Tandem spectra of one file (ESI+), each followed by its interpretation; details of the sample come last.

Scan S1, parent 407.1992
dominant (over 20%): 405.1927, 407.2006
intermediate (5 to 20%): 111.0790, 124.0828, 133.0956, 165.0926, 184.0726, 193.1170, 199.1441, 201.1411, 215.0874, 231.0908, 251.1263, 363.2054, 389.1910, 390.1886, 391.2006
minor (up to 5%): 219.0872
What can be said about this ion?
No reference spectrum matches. Formula: undetermined. Precursor loses H2O to 389.1910. Fragments with one fitting formula: 133.0956 C5H13N2O2+. Eluted at 3.7 min.

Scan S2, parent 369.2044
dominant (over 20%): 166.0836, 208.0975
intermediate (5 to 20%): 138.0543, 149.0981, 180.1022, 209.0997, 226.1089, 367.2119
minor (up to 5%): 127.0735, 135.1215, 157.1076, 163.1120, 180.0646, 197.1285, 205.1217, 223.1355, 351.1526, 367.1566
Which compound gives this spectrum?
Ion formula probably C21H30NaO4+. This ion alone may not settle the call. Much of the strong signal is not assigned to this ion. Eluted at 3.6 min.

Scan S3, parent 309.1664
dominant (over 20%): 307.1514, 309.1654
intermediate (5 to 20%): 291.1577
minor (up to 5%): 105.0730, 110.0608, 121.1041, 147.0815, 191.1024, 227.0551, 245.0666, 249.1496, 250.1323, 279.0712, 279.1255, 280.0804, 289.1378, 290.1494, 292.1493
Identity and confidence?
Ion formula probably C15H26NaO5+. Eluted at 3.4 min.

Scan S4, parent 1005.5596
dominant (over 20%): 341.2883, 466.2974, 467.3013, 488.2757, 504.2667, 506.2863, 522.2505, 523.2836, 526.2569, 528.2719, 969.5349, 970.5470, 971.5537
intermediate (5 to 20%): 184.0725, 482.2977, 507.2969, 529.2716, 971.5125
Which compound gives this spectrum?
Ion formula probably C52H90KN2O10S2+. This ion alone may not settle the call. Confidence 0.51. Eluted at 5.3 min.
Fragment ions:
- 341.2883 C21H41OS+

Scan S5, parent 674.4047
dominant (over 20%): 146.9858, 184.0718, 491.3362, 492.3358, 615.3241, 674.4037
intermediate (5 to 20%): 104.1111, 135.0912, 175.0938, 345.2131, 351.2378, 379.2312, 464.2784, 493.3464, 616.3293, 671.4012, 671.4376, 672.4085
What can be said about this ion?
A weak lead: PC 24:1;O2, C32H62NO10P, [M+Na]+. Confidence 0.61. Eluted at 6.3 min.
Fragment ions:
- 674.4037 C32H62NNaO10P+ precursor
- 615.3241 C29H53NaO10P+ loss of C3H9N
- 351.2378 C17H35O7+

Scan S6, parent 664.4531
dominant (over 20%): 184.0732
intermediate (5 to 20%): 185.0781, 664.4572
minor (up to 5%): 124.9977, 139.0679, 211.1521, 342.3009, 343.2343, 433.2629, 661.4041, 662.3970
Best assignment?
Ion C34H67NO9P+, likely [M+H]+ of C34H66NO9P; structure open. Class: Glycerophospholipids. Confidence 0.81. Eluted at 6.8 min.

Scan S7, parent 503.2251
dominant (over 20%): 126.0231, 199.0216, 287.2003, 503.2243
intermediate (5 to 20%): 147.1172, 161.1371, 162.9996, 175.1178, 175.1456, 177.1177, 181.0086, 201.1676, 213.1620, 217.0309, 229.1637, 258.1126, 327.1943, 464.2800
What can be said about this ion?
Ion formula probably C25H36NaO9+. Confidence 0.54. Eluted at 4.1 min.
Fragment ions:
- 503.2243 C25H36NaO9+ precursor
- 217.0309 C6H10NaO7+
- 162.9996 C6H4NaO4+
- 147.1172 C11H15+

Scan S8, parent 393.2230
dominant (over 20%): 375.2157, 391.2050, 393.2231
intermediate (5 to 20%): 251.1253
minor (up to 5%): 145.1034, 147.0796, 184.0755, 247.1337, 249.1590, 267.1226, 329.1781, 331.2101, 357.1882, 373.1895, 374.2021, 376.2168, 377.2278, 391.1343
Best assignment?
Ion formula probably C20H34NaO6+. Eluted at 4.1 min.

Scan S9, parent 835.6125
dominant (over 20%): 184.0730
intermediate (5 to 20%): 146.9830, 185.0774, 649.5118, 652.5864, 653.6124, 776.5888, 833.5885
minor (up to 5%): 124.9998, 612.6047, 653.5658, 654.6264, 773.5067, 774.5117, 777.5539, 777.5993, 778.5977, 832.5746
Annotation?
A weak lead: PC 36:2;O2, C44H84NO10P, [M+NH4]+. Confidence 0.61. Eluted at 7.9 min.
Fragment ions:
- 652.5864 C40H78NO5+
- 146.9830 C4H4O4P+

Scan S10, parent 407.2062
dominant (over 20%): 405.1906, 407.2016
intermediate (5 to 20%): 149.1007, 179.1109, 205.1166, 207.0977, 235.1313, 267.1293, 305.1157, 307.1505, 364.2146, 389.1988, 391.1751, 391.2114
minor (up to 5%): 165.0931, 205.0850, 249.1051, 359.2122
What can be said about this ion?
Ion formula probably C22H31O7+. Eluted at 3.8 min.

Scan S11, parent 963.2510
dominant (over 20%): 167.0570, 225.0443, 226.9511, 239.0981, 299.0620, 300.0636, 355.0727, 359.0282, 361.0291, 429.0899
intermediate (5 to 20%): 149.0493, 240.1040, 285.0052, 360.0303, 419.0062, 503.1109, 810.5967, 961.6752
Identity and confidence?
Likely siloxane background ion. Confidence 0.95. Eluted at 9.0 min.

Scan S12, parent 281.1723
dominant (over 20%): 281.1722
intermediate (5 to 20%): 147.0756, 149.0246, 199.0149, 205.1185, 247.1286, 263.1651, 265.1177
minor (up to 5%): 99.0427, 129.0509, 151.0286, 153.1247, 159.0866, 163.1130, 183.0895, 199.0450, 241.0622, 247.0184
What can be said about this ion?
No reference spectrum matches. Formula: undetermined. Eluted at 3.7 min.

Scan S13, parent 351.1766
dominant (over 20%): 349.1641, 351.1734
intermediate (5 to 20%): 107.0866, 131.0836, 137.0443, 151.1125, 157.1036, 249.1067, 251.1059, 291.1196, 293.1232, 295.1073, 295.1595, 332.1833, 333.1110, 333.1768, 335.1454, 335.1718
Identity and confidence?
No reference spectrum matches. Formula: undetermined. Fragments with one fitting formula: 107.0866 C8H11+. Eluted at 3.4 min.

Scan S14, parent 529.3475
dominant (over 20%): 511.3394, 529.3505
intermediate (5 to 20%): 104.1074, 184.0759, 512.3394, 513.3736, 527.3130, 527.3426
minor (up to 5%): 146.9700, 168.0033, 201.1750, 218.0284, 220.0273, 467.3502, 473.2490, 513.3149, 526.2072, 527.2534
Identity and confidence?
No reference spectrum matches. Formula: undetermined. Precursor loses H2O to 511.3394. Fragments with one fitting formula: 104.1074 C5H14NO+. Eluted at 6.0 min.

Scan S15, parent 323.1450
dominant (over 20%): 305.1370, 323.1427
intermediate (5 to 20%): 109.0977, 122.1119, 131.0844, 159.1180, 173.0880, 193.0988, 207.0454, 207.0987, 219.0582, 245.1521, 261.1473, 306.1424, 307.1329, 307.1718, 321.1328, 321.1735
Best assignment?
Ion formula probably C15H24NaO6+. The call may need more than this one scan. Eluted at 3.2 min.

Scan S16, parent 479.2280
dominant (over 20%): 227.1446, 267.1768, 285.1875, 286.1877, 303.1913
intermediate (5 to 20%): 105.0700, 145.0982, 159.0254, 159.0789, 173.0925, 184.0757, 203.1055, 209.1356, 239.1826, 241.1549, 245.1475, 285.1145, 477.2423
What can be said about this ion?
Ion formula probably C25H35O9+. A better scan would help confirm this. Confidence 0.86. Eluted at 3.6 min.
Fragment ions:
- 285.1875 C19H25O2+
- 285.1145 C17H17O4+
- 267.1768 C19H23O+
- 227.1446 C16H19O+
- 203.1055 C13H15O2+
- 159.0789 C11H11O+
- 105.0700 C8H9+

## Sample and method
Source given for the study: animalia
MS platform: maXis
Preparation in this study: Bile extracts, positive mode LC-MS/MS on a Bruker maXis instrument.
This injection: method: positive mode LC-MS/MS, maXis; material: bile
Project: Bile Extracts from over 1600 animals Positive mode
